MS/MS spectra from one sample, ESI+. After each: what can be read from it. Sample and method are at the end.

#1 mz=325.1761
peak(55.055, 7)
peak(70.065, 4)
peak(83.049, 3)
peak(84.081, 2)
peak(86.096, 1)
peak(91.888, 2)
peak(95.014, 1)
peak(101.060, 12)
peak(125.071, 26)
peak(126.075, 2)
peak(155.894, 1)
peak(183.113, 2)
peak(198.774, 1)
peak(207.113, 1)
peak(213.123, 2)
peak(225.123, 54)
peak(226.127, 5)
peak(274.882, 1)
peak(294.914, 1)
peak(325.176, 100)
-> Best ion formula, uncertain: C16H25N2O5+. This ion alone may not settle the call. Confidence 0.59. It comes off at 1.2 min.
Annotated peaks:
- 55.055 = C4H7+
- 70.065 = C4H8N+
- 83.049 = C5H7O+
- 84.081 = C5H10N+
- 101.060 = C5H9O2+
- 125.071 = C6H9N2O+
- 213.123 = C10H17N2O3+
- 225.123 = C11H17N2O3+
- 325.176 = C16H25N2O5+ (precursor)

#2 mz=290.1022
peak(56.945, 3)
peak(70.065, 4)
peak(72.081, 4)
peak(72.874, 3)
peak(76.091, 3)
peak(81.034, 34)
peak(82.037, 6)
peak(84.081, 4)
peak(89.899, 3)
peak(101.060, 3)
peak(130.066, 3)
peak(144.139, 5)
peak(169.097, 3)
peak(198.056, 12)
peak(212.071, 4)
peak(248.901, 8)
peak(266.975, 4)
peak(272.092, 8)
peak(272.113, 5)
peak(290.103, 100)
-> C15H16NO5+; most likely C15H15NO5 as [M+H]+. No structure assigned. Confidence 0.80. It comes off at 1.2 min.
Annotated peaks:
- 70.065 = C4H8N+
- 72.081 = C4H10N+
- 81.034 = C5H5O+
- 84.081 = C5H10N+
- 101.060 = C5H9O2+
- 130.066 = C9H8N+
- 198.056 = C12H8NO2+ (loss of C3H8O3)
- 212.071 = C13H10NO2+ (loss of C2H6O3)
- 272.092 = C15H14NO4+ (loss of H2O)
- 290.103 = C15H16NO5+ (precursor)
Chance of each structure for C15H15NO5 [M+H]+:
- 0.13 COC(=O)C1C2C=CC3(CN(Cc4ccco4)C(=O)C13)O2
- 0.87 something else

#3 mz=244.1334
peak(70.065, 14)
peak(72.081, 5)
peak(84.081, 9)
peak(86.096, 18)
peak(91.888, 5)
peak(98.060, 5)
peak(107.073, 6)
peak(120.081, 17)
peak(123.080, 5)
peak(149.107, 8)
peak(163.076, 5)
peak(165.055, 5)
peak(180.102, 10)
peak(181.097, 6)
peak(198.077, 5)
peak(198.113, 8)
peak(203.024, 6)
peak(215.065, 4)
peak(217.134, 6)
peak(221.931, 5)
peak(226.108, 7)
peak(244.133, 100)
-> Best ion formula, uncertain: C15H18NO2+. Confidence 0.88. It comes off at 1.4 min.
Annotated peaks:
- 70.065 = C4H8N+
- 72.081 = C4H10N+
- 84.081 = C5H10N+
- 86.096 = C5H12N+
- 98.060 = C5H8NO+
- 107.073 = C7H9N+•
- 120.081 = C8H10N+
- 123.080 = C8H11O+
- 163.076 = C10H11O2+ (loss of C5H7N)
- 180.102 = C10H14NO2+ (loss of C5H4)
- 244.133 = C15H18NO2+ (precursor)

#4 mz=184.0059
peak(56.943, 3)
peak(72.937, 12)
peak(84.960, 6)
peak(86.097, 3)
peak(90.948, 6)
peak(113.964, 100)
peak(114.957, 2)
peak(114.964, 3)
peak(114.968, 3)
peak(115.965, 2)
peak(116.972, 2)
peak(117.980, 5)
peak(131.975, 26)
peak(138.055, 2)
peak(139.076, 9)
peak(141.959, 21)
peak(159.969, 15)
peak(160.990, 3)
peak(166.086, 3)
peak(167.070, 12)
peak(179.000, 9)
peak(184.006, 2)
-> Likely inorganic or metal-containing ion. Confidence 0.80. It comes off at 1.2 min.

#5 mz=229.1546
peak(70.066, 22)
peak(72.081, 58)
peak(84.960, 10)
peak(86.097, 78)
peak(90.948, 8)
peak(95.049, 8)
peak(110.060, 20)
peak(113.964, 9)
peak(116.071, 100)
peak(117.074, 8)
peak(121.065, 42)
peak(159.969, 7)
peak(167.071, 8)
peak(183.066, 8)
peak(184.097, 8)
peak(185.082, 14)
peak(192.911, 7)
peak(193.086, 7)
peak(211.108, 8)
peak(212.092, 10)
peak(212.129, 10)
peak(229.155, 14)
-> Tentatively Leucylproline, CC(C)CC(N)C(=O)N1CCCC1C(=O)O or a related isomer (C11H20N2O3, [M+H]+). Confidence 0.54. It comes off at 1.4 min.
Annotated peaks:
- 70.066 = C4H8N+
- 72.081 = C4H10N+
- 86.097 = C5H12N+
- 95.049 = C6H7O+
- 110.060 = C6H8NO+
- 116.071 = C5H10NO2+
- 121.065 = C8H9O+
- 184.097 = C9H14NO3+ (loss of C2H7N)
- 212.129 = C11H18NO3+ (loss of NH3)
- 229.155 = C11H21N2O3+ (precursor)
Chance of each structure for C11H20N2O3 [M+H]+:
- 0.15 Leucylproline, CC(C)CC(N)C(=O)N1CCCC1C(=O)O
- 0.03 H-Ile-Pro-OH, CCC(C)C(N)C(=O)N1CCCC1C(=O)O
- 0.82 something else

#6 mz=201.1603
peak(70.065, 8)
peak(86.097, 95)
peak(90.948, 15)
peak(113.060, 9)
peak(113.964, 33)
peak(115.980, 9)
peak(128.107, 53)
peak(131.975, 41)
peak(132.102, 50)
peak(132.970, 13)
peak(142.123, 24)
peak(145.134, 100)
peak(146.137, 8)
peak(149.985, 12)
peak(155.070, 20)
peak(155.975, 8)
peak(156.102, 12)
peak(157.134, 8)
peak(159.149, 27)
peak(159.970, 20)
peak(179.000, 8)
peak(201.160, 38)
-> Tentatively CCC(=O)NCCCCCNC(C)=O or a related isomer (C10H20N2O2, [M+H]+). This structure is predicted, not taken from a compound database. Confidence 0.87. It comes off at 1.3 min.
Annotated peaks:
- 70.065 = C4H8N+
- 86.097 = C5H12N+
- 113.060 = C6H9O2+ (loss of C4H12N2)
- 128.107 = C7H14NO+ (loss of C3H7NO)
- 132.102 = C6H14NO2+ (loss of C4H7N)
- 142.123 = C8H16NO+ (loss of C2H5NO)
- 145.134 = C7H17N2O+ (loss of C3H4O)
- 156.102 = C8H14NO2+ (loss of C2H7N)
- 157.134 = C8H17N2O+ (loss of C2H4O)
- 159.149 = C8H19N2O+ (loss of C2H2O)
- 201.160 = C10H21N2O2+ (precursor)
Chance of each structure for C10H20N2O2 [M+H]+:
- 0.87 CCC(=O)NCCCCCNC(C)=O (in silico)
- 0.13 something else

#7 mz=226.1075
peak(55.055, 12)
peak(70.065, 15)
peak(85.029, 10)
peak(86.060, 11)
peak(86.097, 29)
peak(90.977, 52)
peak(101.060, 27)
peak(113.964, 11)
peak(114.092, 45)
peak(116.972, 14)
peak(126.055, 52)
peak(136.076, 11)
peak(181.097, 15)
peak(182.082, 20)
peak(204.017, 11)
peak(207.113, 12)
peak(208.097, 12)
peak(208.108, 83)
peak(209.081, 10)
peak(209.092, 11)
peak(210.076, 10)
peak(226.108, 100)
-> C11H16NO4+; most likely C11H15NO4 as [M+H]+. No structure assigned. Confidence 0.90. It comes off at 1.2 min.
Annotated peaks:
- 55.055 = C4H7+
- 70.065 = C4H8N+
- 85.029 = C4H5O2+
- 86.060 = C4H8NO+
- 86.097 = C5H12N+
- 101.060 = C5H9O2+
- 114.092 = C6H12NO+
- 126.055 = C6H8NO2+
- 136.076 = C8H10NO+ (loss of C3H6O3)
- 182.082 = C9H12NO3+ (loss of C2H4O)
- 208.097 = C11H14NO3+ (loss of H2O)
- 209.081 = C11H13O4+ (loss of NH3)
- 210.076 = C10H12NO4+ (loss of CH4)
- 226.108 = C11H16NO4+ (precursor)

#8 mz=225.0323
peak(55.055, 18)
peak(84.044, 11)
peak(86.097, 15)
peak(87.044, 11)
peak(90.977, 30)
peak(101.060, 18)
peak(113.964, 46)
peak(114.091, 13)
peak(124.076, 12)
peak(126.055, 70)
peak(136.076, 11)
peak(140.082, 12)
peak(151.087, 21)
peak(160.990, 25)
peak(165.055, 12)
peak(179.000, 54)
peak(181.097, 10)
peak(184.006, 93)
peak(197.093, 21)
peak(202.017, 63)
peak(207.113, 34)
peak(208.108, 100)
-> By mass alone: 126.055 C6H8NO2+, 87.044 C4H7O2+, 84.044 C4H6NO+, 55.055 C4H7+. It comes off at 1.2 min.
